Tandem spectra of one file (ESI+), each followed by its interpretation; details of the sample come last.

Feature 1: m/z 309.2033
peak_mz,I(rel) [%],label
57.0343,5,C3H5O+
57.0706,4,C4H9+
59.0500,70,C3H7O+
67.0033,5,H3O4+
67.0549,3,C5H7+
69.0705,5,C5H9+
81.0703,5,C6H9+
83.0860,4,C6H11+
95.0860,6,C7H11+
109.1014,3,C8H13+
111.0418,5,C4H8NaO2+
117.0911,11,C6H13O2+
181.0857,5,
221.1513,5,C12H22NaO2+ (loss of C4H8O2)
294.8357,6,
309.2032,100,C16H30NaO4+ precursor
Assignment: Ion C16H30NaO4+, likely [M+Na]+ of C16H30O4; structure open. It comes off at 34.5 min.
Possible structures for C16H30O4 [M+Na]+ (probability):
3-butanoyloxydodecanoic acid, CCCCCCCCCC(CC(=O)O)OC(=O)CCC: 0.15
CCCCCCCCCCC(OC(=O)CCC)C(=O)O (in silico): 0.03
other: 0.82

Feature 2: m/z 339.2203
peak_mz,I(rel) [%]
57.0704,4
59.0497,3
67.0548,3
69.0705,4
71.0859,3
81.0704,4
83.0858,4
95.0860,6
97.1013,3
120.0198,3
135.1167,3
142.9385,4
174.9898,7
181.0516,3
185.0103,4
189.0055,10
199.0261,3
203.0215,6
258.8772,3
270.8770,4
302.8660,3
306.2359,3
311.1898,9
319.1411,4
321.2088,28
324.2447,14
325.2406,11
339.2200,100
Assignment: Losses from the precursor: C2H4 to 311.1898. Fragments with one fitting formula: 135.1167 C10H15+, 97.1013 C7H13+, 95.0860 C7H11+, 83.0858 C6H11+, 81.0704 C6H9+, 71.0859 C5H11+, 69.0705 C5H9+, 67.0548 C5H7+, 59.0497 C3H7O+, 57.0704 C4H9+. No formula scored well. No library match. It comes off at 34.4 min.

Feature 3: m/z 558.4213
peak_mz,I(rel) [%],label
57.0342,9,C3H5O+
57.0706,4,C4H9+
59.0499,100,C3H7O+
81.0701,4,C6H9+
83.0859,4,C6H11+
104.1071,8,
117.0912,31,C6H13O2+
175.1335,4,C9H19O3+
311.2583,8,
345.1755,10,C13H29O10+
367.3367,11,
369.1762,11,
371.1701,7,
372.1769,5,
373.1725,10,
Assignment: Tentatively PPG (9), CC(O)COC(C)COC(C)COC(C)COC(C)COC(C)COC(C)COC(C)COC(C)CO (C27H56O10, [M+NH4]+). It comes off at 34.8 min.
Possible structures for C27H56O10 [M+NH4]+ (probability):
PPG (9), CC(O)COC(C)COC(C)COC(C)COC(C)COC(C)COC(C)COC(C)COC(C)CO: 0.54
other: 0.46

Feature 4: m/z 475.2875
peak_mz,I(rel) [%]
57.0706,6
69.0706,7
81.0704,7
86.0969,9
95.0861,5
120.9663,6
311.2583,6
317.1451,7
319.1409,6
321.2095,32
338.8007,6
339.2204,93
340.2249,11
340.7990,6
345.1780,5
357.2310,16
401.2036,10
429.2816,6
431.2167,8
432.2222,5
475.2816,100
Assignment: Fragments with one fitting formula: 95.0861 C7H11+, 86.0969 C5H12N+, 81.0704 C6H9+, 69.0706 C5H9+, 57.0706 C4H9+. No formula scored well. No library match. It comes off at 34.7 min.

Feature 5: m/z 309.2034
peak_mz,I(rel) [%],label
57.0343,5,C3H5O+
57.0705,3,C4H9+
59.0499,66,C3H7O+
67.0038,5,
69.0704,3,C5H9+
81.0704,3,C6H9+
107.0494,3,C7H7O+
111.0418,5,C4H8NaO2+
111.1171,3,C8H15+
117.0913,10,C6H13O2+
181.0858,5,
221.1512,7,C12H22NaO2+ (loss of C4H8O2)
294.8359,5,
309.2032,100,C16H30NaO4+ precursor
Assignment: Tentatively 2,2,4-Trimethyl-1,3-pentadienol diisobutyrate, CC(C)C(=O)OCC(C)(C)C(OC(=O)C(C)C)C(C)C (C16H30O4, [M+Na]+). It comes off at 35.2 min.
Possible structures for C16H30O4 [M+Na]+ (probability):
2,2,4-Trimethyl-1,3-pentadienol diisobutyrate, CC(C)C(=O)OCC(C)(C)C(OC(=O)C(C)C)C(C)C: 0.51
other: 0.49

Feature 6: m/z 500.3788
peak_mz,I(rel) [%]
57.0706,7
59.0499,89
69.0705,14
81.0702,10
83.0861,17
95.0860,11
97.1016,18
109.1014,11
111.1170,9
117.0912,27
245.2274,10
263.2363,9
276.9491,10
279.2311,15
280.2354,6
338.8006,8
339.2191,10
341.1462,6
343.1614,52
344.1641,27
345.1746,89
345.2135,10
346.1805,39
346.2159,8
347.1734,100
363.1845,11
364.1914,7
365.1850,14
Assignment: The ion is C24H54NO9+. Some main peaks are unassigned, so the spectrum may be mixed. It comes off at 34.0 min.

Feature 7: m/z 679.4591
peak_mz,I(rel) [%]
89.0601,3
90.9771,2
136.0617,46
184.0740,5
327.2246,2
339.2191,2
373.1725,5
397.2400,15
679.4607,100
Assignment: Best ion formula, uncertain: C33H68NaO12+. This ion alone may not settle the call. It comes off at 34.2 min.

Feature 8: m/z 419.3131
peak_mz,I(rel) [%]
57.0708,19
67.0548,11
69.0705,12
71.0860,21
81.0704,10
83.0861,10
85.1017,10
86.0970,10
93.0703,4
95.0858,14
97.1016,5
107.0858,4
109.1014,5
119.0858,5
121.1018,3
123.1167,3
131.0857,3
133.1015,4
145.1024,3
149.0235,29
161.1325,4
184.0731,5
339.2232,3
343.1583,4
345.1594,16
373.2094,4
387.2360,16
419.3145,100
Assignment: Fragments with one fitting formula: 161.1325 C12H17+, 133.1015 C10H13+, 131.0857 C10H11+, 123.1167 C9H15+, 121.1018 C9H13+, 119.0858 C9H11+, 109.1014 C8H13+, 107.0858 C8H11+, 97.1016 C7H13+, 95.0858 C7H11+, 93.0703 C7H9+, 86.0970 C5H12N+, 85.1017 C6H13+, 83.0861 C6H11+, 81.0704 C6H9+, 71.0860 C5H11+, 69.0705 C5H9+, 67.0548 C5H7+. No formula scored well. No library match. It comes off at 35.2 min.

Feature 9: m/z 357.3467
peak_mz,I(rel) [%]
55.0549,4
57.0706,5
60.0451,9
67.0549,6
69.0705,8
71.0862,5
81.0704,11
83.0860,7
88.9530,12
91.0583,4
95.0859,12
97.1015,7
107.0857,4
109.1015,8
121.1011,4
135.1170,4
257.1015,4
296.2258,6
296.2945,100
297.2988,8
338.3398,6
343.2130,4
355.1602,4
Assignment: Fragments with one fitting formula: 109.1015 C8H13+, 97.1015 C7H13+, 95.0859 C7H11+, 83.0860 C6H11+, 81.0704 C6H9+, 71.0862 C5H11+, 69.0705 C5H9+, 67.0549 C5H7+, 60.0451 C2H6NO+, 57.0706 C4H9+. Tentative formulas, best first: C21H45N2O2+ 0.36. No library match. It comes off at 34.3 min.

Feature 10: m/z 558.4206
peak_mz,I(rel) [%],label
57.0342,9,C3H5O+
57.0706,4,C4H9+
59.0499,100,C3H7O+
89.0604,5,C4H9O2+
104.1074,11,
117.0912,28,C6H13O2+
311.2576,8,
371.1739,4,
544.3393,24,
Assignment: Tentatively PPG (9), CC(O)COC(C)COC(C)COC(C)COC(C)COC(C)COC(C)COC(C)COC(C)CO (C27H56O10, [M+NH4]+). It comes off at 35.2 min.
Possible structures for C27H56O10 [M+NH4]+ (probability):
PPG (9), CC(O)COC(C)COC(C)COC(C)COC(C)COC(C)COC(C)COC(C)COC(C)CO: 0.54
other: 0.46

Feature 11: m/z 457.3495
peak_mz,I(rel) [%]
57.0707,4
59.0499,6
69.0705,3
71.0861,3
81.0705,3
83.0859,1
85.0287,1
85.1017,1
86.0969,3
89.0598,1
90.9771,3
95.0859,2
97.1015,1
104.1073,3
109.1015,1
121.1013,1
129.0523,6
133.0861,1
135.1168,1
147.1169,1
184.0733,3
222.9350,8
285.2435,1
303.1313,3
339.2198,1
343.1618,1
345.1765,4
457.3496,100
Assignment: Fragments with one fitting formula: 147.1169 C11H15+, 135.1168 C10H15+, 133.0861 C6H13O3+, 121.1013 C9H13+, 109.1015 C8H13+, 104.1073 C5H14NO+, 97.1015 C7H13+, 95.0859 C7H11+, 89.0598 C4H9O2+, 86.0969 C5H12N+, 85.1017 C6H13+, 85.0287 C4H5O2+, 83.0859 C6H11+, 81.0705 C6H9+, 71.0861 C5H11+, 69.0705 C5H9+, 59.0499 C3H7O+, 57.0707 C4H9+. No formula scored well. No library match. It comes off at 34.0 min.

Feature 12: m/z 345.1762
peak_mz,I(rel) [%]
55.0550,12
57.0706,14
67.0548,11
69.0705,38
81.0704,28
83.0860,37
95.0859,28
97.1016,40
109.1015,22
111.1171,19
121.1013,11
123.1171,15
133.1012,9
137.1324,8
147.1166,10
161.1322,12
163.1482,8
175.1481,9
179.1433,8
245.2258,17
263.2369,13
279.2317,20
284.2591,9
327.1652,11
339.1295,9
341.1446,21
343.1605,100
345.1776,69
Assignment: Tentative formulas, best first: C23H22FN2+ 0.65; C13H29O10+ 0.33. The first would be C23H21FN2 as [M+H]+. Assuming C23H22FN2+: fragment formulas: 161.1322 C12H17+, 147.1166 C11H15+, 133.1012 C10H13+, 123.1171 C9H15+, 121.1013 C9H13+, 111.1171 C8H15+, 109.1015 C8H13+, 97.1016 C7H13+, 95.0859 C7H11+, 83.0860 C6H11+, 81.0704 C6H9+, 69.0705 C5H9+, 67.0548 C5H7+, 57.0706 C4H9+, 55.0550 C4H7+. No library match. It comes off at 34.1 min.

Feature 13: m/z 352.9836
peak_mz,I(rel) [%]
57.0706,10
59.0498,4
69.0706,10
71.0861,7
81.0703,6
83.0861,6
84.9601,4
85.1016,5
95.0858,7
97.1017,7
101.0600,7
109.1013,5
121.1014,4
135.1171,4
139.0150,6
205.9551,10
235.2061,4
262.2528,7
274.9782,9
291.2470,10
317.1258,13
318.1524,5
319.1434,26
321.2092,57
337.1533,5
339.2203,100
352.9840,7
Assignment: Fragments with one fitting formula: 109.1013 C8H13+, 101.0600 C5H9O2+, 97.1017 C7H13+, 95.0858 C7H11+, 83.0861 C6H11+, 81.0703 C6H9+, 71.0861 C5H11+, 69.0706 C5H9+, 57.0706 C4H9+. No formula scored well. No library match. It comes off at 35.3 min.

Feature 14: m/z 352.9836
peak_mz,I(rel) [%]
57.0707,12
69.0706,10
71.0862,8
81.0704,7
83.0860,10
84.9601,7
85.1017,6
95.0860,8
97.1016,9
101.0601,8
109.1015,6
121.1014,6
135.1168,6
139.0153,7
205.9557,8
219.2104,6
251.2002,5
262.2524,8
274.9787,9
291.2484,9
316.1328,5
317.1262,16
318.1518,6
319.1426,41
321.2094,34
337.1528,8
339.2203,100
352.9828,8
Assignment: Fragments with one fitting formula: 135.1168 C10H15+, 121.1014 C9H13+, 109.1015 C8H13+, 101.0601 C5H9O2+, 97.1016 C7H13+, 95.0860 C7H11+, 85.1017 C6H13+, 83.0860 C6H11+, 81.0704 C6H9+, 71.0862 C5H11+, 69.0706 C5H9+, 57.0707 C4H9+. No formula scored well. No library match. It comes off at 34.6 min.

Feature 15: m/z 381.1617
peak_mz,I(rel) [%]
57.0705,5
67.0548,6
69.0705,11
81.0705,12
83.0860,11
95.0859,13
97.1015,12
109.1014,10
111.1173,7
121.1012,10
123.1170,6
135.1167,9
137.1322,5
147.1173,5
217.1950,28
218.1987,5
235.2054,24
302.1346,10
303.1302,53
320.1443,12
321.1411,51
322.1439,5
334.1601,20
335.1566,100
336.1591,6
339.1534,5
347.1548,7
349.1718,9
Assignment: Losses from the precursor: CH2O2 to 335.1566, C2H4O2 to 321.1411. Fragments with one fitting formula: 137.1322 C10H17+, 135.1167 C10H15+, 123.1170 C9H15+, 121.1012 C9H13+, 111.1173 C8H15+, 109.1014 C8H13+, 97.1015 C7H13+, 95.0859 C7H11+, 83.0860 C6H11+, 81.0705 C6H9+, 69.0705 C5H9+, 67.0548 C5H7+. Tentative formulas, best first: C22H22FN2O3+ 0.17. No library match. It comes off at 34.2 min.

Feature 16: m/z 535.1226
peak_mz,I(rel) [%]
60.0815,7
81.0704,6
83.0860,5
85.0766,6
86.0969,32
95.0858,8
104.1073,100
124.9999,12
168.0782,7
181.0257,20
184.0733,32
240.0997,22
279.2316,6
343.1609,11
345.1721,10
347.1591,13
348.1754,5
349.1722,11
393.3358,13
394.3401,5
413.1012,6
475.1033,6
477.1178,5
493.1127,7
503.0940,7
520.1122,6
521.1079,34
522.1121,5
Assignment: Fragments with one fitting formula: 104.1073 C5H14NO+, 95.0858 C7H11+, 86.0969 C5H12N+, 85.0766 C4H9N2+, 83.0860 C6H11+, 81.0704 C6H9+, 60.0815 C3H10N+. No formula scored well. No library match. It comes off at 35.2 min.

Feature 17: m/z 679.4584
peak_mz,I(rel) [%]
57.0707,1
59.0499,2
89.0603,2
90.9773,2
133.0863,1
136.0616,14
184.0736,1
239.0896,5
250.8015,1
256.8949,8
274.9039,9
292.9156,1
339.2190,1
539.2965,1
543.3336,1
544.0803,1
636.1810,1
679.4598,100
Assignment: Best ion formula, uncertain: C33H68NaO12+. This ion alone may not settle the call. It comes off at 35.2 min.

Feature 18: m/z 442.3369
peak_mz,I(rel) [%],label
57.0342,8,C3H5O+
57.0706,9,C4H9+
59.0499,100,C3H7O+
67.0549,5,C5H7+
69.0706,12,C5H9+
71.0861,6,C5H11+
81.0704,11,C6H9+
83.0861,10,C6H11+
86.0969,10,
90.9772,7,
95.0860,11,C7H11+
97.1019,7,C7H13+
104.1073,9,
109.1017,6,C8H13+
117.0912,36,C6H13O2+
121.1015,4,C9H13+
135.1172,5,C10H15+
139.0151,8,
175.1332,5,C9H19O3+
184.0730,13,C9H12O4+•
192.9423,6,
345.2114,10,
397.2386,8,
Assignment: [M+NH4]+ of C21H44O8; probably PPG (7), CC(O)COC(C)COC(C)COC(C)COC(C)COC(C)COC(C)CO or a near isomer. It comes off at 34.2 min.
Possible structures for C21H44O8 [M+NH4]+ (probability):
PPG (7), CC(O)COC(C)COC(C)COC(C)COC(C)COC(C)COC(C)CO: 0.32
CC(O)COCC(C)OCC(C)OCC(C)OCC(C)OCC(C)OCC(C)O: 0.06
other: 0.62

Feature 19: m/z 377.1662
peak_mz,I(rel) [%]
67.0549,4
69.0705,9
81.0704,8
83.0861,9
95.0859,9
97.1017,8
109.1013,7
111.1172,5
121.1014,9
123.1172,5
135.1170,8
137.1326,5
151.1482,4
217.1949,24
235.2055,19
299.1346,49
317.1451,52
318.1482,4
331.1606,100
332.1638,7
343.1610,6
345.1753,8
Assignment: Losses from the precursor: C2H4O2 to 317.1451. Fragments with one fitting formula: 135.1170 C10H15+, 123.1172 C9H15+, 121.1014 C9H13+, 109.1013 C8H13+, 97.1017 C7H13+, 95.0859 C7H11+, 83.0861 C6H11+, 81.0704 C6H9+, 69.0705 C5H9+. Tentative formulas, best first: C13H29O12+ 0.13. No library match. It comes off at 34.2 min.

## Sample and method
Source: Bathymodiolus azoricus
MS platform: Q Exactive
Preparation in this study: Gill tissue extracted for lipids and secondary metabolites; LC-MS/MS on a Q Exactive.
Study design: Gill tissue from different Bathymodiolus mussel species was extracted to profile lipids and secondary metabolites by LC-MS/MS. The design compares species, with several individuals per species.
This injection: material: gill tissue
Title: Bathymodiolus comp
Accession: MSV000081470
